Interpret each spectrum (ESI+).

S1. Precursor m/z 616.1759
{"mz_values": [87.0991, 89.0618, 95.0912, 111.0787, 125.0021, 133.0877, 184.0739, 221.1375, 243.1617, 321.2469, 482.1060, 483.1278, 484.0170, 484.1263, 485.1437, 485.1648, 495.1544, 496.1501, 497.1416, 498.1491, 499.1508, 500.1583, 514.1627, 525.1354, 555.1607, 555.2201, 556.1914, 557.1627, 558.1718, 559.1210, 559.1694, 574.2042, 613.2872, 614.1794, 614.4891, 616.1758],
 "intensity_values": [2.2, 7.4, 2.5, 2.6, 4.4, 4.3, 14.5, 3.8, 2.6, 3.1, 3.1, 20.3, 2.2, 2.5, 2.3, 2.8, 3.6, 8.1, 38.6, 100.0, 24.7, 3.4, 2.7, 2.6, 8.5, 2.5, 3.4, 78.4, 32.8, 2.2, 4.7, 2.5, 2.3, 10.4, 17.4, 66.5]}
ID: Fragments with one fitting formula: 89.0618 C4H9O2+. Candidate ion formulas, none certain: C28H30N3O13+ 0.08. Retention time: 3.9 min.

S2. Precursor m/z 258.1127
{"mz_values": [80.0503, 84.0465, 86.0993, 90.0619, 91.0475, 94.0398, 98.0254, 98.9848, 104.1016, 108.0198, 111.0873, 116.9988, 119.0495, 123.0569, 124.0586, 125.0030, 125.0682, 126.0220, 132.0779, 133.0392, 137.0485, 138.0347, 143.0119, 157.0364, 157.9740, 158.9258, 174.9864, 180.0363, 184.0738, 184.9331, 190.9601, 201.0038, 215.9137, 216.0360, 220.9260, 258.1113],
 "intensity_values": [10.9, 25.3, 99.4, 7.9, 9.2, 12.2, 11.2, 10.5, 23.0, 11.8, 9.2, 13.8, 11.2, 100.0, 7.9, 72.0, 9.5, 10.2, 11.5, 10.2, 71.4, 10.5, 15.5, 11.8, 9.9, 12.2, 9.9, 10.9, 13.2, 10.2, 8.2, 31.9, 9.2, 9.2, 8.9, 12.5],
 "label": ["C5H6N+ loss of C3H15O6P", "C4H6NO+ loss of C4H15O5P", "", "", "", "", "C4H4NO2+ loss of C4H17O4P", "H4O4P+ loss of C8H17NO2", "", "", "", "", "C8H7O+ loss of H14NO5P", "", "", "", "", "", "", "", "", "", "C2H8O5P+ loss of C6H13NO", "", "", "", "", "", "C5H15NO4P+ loss of C3H6O2", "", "", "", "", "", "", "precursor"]}
ID: Tentative composition C8H21NO6P+. This scan alone may not settle the call. Retention time: 0.4 min.

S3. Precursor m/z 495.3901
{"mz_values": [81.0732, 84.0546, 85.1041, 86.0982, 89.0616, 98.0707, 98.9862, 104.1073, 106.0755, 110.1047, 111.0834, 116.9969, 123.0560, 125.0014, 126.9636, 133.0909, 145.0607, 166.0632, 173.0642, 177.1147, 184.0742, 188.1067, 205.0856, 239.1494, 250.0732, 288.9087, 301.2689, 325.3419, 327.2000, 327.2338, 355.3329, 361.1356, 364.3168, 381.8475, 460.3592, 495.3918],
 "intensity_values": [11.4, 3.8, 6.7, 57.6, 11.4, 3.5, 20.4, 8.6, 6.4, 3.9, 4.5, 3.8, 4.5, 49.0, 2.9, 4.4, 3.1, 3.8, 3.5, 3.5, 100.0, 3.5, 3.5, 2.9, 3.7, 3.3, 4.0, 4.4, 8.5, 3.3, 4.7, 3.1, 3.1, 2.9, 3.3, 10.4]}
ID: Fragments with one fitting formula: 104.1073 C5H14NO+, 89.0616 C4H9O2+, 86.0982 C5H12N+. Retention time: 3.8 min.

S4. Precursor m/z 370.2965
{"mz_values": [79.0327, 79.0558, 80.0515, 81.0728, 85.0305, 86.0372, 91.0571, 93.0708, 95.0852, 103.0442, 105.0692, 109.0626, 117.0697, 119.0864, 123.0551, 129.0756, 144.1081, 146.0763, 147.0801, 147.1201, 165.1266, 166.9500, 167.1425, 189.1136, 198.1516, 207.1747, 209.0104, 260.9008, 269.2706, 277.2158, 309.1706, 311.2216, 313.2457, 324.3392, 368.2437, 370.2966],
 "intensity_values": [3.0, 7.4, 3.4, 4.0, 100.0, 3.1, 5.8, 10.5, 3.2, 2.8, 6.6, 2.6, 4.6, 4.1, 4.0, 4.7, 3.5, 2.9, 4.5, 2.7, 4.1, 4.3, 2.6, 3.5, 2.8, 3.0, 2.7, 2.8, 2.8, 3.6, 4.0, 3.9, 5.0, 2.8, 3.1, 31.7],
 "label": ["", "C6H7+", "", "", "C4H5O2+", "", "", "C7H9+", "", "", "C8H9+", "", "C9H9+", "C9H11+", "", "", "", "", "", "", "", "", "", "", "", "", "", "", "", "", "", "", "", "", "", "precursor"]}
ID: A weak lead: CAR 14:1, C21H40NO4, [M]+. Retention time: 3.1 min.

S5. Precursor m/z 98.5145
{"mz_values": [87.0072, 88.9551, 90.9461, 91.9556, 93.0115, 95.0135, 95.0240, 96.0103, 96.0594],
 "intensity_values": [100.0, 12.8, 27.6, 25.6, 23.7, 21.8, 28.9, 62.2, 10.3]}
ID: Unknown. Retention time: 6.8 min.

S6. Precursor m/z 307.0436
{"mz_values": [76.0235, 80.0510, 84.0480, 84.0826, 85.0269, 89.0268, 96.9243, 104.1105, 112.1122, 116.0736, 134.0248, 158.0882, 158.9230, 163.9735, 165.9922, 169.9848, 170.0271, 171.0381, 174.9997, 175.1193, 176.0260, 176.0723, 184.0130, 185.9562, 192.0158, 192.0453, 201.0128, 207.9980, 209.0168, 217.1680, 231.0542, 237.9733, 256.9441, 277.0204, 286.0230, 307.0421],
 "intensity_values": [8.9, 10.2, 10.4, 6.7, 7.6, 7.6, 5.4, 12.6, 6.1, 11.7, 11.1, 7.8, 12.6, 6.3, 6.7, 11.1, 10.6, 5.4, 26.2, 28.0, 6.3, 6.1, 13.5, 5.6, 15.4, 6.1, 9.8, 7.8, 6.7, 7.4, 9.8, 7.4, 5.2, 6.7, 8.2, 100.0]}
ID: Fragments with one fitting formula: 84.0826 C5H10N+, 80.0510 C5H6N+. Retention time: 0.3 min.

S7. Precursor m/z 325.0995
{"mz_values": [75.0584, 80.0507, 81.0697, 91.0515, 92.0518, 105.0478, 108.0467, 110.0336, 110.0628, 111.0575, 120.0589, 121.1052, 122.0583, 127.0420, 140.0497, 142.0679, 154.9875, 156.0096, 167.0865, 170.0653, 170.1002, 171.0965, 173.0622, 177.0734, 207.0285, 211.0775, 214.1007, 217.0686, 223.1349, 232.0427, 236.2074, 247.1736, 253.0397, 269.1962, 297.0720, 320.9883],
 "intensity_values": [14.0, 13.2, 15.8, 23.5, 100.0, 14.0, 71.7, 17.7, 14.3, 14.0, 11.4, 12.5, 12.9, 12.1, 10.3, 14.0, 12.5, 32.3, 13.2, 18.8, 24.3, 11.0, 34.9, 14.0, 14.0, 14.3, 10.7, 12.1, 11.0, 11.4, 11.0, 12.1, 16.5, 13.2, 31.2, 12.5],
 "label": ["", "C5H6N+", "C6H9+", "C2H7N2O2+", "C6H6N+", "C3H9N2S+", "C6H6NO+", "", "", "C5H7N2O+", "C3H10N3S+", "", "", "", "", "C10H8N+ loss of C3H9N3O4S", "", "", "", "C8H12NOS+ loss of C5H5N3O3", "", "", "C11H9O2+ loss of C2H8N4O2S", "C11H13S+ loss of C2H4N4O4", "", "", "", "", "", "", "", "", "C9H9N4O3S+ loss of C4H8O", "", "", ""]}
ID: Likely formula C13H16N4O4S ([M+H]+, ion C13H17N4O4S+). Class: Benzene and substituted derivatives. This scan alone may not settle the call. Retention time: 2.8 min.

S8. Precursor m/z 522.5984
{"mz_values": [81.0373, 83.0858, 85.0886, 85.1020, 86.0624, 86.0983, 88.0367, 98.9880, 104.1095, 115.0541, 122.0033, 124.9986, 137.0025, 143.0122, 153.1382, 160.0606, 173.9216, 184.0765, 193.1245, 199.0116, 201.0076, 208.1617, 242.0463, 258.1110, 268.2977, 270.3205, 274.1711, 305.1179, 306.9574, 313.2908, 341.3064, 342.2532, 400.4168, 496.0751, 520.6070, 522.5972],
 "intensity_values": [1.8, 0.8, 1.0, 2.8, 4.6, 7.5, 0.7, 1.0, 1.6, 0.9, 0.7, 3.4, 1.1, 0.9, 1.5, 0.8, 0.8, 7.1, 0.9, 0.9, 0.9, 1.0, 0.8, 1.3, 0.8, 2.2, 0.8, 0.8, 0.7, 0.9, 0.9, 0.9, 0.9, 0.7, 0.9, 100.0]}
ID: Fragments with one fitting formula: 104.1095 C5H14NO+, 86.0983 C5H12N+, 86.0624 C4H8NO+, 85.1020 C6H13+, 83.0858 C6H11+. Retention time: 4.8 min.

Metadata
Organism or sample type: Mus musculus
Mass spectrometer: maXis
Material: heart tissue
Health: uninfected control
Dataset: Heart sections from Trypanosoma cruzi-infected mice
